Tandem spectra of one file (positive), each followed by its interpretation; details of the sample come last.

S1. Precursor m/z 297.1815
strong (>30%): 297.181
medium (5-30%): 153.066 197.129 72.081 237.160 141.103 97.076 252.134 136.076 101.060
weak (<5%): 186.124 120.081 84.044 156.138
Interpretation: C15H25N2O4+; most likely C15H24N2O4 as [M+H]+. No structure assigned. A better scan would help confirm this. Estimated probability 0.73. Retention time: 1.4 min.
Peak formulas, by exact mass: 72.081 C4H10N+; 84.044 C4H6NO+; 97.076 C5H9N2+; 101.060 C5H9O2+; 120.081 C8H10N+; 136.076 C8H10NO+; 141.103 C7H13N2O+; 153.066 C7H9N2O2+; 156.138 C9H18NO+; 197.129 C10H17N2O2+; 237.160 C13H21N2O2+; 297.181 C15H25N2O4+ (precursor)

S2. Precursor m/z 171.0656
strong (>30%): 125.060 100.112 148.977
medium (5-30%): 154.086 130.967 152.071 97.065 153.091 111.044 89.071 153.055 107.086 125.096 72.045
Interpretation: C8H11O4+; most likely C8H10O4 as [M+H]+. No structure assigned. Some main peaks are unassigned, so the spectrum may be mixed. Retention time: 1.3 min.

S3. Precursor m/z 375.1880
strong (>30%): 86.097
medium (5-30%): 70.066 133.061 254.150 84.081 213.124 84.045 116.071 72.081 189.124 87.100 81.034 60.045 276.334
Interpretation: Ion formula probably C15H27N4O7+. The call may need more than this one scan. Estimated probability 0.57. Retention time: 1.3 min.
Peak formulas, by exact mass: 60.045 C2H6NO+; 70.066 C4H8N+; 72.081 C4H10N+; 81.034 C5H5O+; 84.045 C4H6NO+; 84.081 C5H10N+; 86.097 C5H12N+; 116.071 C5H10NO2+; 133.061 C4H9N2O3+; 189.124 C8H17N2O3+; 213.124 C10H17N2O3+; 254.150 C12H20N3O3+
Candidates for C15H26N4O7 [M+H]+, with the chance of each: Leu-Asn-Glu, CC(C)CC(N)C(=O)NC(CC(N)=O)C(=O)NC(CCC(=O)O)C(=O)O: 14%; Ile-Asn-Glu, CCC(C)C(N)C(=O)NC(CC(N)=O)C(=O)NC(CCC(=O)O)C(=O)O: 3%; none of these: 83%

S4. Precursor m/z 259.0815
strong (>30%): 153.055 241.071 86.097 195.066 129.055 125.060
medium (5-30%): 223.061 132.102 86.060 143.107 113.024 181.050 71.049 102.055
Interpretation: Mass differences fit H2O to 241.071, 2 H2O to 223.061, CH2O2 + H2O to 195.066, C6H10O4 to 113.024. Small ions: 153.055 C8H9O3+, 129.055 C6H9O3+, 125.060 C7H9O2+, 113.024 C5H5O3+, 102.055 C4H8NO2+, 86.060 C4H8NO+, 71.049 C4H7O+. No confident formula. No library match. Retention time: 1.3 min.

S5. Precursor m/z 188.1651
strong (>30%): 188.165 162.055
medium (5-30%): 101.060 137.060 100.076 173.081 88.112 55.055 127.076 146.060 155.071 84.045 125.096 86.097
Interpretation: C10H22NO2+; most likely C10H21NO2 as [M+H]+. No structure assigned. Retention time: 1.4 min.

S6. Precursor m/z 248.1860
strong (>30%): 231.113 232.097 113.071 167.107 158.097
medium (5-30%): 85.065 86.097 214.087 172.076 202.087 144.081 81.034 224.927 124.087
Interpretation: Ion formula probably C12H26NO4+. Some main peaks are unassigned, so the spectrum may be mixed. Retention time: 1.3 min.

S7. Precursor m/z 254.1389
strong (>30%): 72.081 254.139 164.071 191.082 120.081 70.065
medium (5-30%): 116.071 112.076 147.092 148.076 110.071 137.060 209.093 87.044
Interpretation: Ion formula probably C13H20NO4+. Estimated probability 0.61. Retention time: 1.4 min.
Peak formulas, by exact mass: 70.065 C4H8N+; 72.081 C4H10N+; 87.044 C4H7O2+; 112.076 C6H10NO+; 116.071 C5H10NO2+; 120.081 C8H10N+; 137.060 C8H9O2+; 148.076 C9H10NO+; 164.071 C9H10NO2+; 254.139 C13H20NO4+ (precursor)
Candidates for C13H19NO4 [M+H]+, with the chance of each: 2-(dimethylamino)ethyl 2-(4-methoxyphenoxy)acetate, COc1ccc(OCC(=O)OCCN(C)C)cc1: 10%; none of these: 90%

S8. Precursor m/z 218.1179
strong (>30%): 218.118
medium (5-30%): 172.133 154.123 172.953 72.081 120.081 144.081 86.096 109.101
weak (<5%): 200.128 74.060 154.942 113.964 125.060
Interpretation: Ion formula probably C13H16NO2+. A better scan would help confirm this. Retention time: 1.3 min.

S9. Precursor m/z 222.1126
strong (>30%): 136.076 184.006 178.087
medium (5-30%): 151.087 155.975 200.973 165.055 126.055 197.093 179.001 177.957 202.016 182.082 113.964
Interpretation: C12H16NO3+; most likely C12H15NO3 as [M+H]+. No structure assigned. Some main peaks are unassigned, so the spectrum may be mixed. Retention time: 1.3 min.

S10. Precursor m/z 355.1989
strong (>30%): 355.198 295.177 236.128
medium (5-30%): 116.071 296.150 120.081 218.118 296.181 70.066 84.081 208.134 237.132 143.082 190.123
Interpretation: Small ions: 143.082 C6H11N2O2+, 120.081 C8H10N+, 116.071 C5H10NO2+, 84.081 C5H10N+, 70.066 C4H8N+. No confident formula. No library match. Retention time: 1.3 min.

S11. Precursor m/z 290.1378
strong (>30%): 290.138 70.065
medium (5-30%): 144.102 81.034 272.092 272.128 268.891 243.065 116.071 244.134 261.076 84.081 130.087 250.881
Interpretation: Ion formula probably C16H20NO4+. A better scan would help confirm this. Estimated probability 0.87. Retention time: 1.4 min.
Peak formulas, by exact mass: 70.065 C4H8N+; 81.034 C5H5O+; 84.081 C5H10N+; 116.071 C5H10NO2+; 130.087 C6H12NO2+; 144.102 C7H14NO2+; 244.134 C15H18NO2+; 272.128 C16H18NO3+; 290.138 C16H20NO4+ (precursor)

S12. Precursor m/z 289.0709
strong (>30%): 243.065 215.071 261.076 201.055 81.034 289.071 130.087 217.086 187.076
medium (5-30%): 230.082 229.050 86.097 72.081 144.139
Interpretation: Mass differences fit CO to 261.076, CH2O2 to 243.065, C2H4O2 to 229.050, C2H2O3 to 215.071. Small ions: 130.087 C6H12NO2+, 86.097 C5H12N+, 81.034 C5H5O+, 72.081 C4H10N+. No confident formula. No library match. Retention time: 1.3 min.

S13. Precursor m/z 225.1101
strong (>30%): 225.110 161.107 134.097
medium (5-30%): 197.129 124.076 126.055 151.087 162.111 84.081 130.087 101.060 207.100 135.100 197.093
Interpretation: Mass differences fit H2O to 207.100. Small ions: 161.107 C10H13N2+, 151.087 C8H11N2O+, 134.097 C9H12N+, 130.087 C6H12NO2+, 101.060 C5H9O2+, 84.081 C5H10N+. No confident formula. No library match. Retention time: 1.4 min.

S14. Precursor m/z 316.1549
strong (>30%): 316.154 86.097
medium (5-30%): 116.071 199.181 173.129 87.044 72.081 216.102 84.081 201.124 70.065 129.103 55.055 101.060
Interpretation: Ion formula probably C18H22NO4+. A better scan would help confirm this. Estimated probability 0.90. Retention time: 1.4 min.
Peak formulas, by exact mass: 55.055 C4H7+; 70.065 C4H8N+; 72.081 C4H10N+; 84.081 C5H10N+; 86.097 C5H12N+; 87.044 C4H7O2+; 101.060 C5H9O2+; 116.071 C5H10NO2+; 216.102 C13H14NO2+; 316.154 C18H22NO4+ (precursor)

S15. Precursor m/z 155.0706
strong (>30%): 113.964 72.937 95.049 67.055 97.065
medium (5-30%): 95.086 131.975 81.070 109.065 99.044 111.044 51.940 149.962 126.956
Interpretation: Mass differences fit CH2O2 to 109.065, C2H4O2 to 95.049, C2H2O3 to 81.070. Small ions: 111.044 C6H7O2+, 109.065 C7H9O+, 99.044 C5H7O2+, 97.065 C6H9O+, 95.086 C7H11+, 95.049 C6H7O+, 81.070 C6H9+, 67.055 C5H7+. No confident formula. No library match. Retention time: 1.4 min.

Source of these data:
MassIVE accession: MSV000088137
